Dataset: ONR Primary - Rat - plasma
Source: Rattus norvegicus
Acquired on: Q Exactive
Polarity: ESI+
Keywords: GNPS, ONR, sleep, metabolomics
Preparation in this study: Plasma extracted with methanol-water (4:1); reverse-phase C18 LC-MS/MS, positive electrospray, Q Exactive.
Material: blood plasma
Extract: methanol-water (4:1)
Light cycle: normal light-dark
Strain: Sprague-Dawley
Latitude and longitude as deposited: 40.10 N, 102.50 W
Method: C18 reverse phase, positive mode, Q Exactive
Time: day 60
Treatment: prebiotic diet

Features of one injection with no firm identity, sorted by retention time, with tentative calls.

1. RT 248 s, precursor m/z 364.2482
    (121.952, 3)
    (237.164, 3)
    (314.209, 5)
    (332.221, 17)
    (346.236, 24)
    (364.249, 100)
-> Ion formula C21H34NO4+; adduct and structure open.

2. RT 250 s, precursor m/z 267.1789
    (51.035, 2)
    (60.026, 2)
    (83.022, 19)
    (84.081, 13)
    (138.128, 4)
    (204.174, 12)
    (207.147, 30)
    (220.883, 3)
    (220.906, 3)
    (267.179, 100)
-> No confident match or formula.

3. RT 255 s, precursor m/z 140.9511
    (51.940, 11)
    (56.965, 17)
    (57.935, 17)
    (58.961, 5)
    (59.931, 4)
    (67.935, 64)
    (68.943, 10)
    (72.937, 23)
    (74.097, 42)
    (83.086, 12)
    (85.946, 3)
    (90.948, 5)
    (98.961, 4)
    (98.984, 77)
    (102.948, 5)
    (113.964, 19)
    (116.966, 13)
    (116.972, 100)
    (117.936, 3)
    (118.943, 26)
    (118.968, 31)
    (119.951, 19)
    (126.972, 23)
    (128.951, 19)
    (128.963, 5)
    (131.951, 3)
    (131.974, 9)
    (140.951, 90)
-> Reads as inorganic or metal-containing ion. Confidence 0.80.
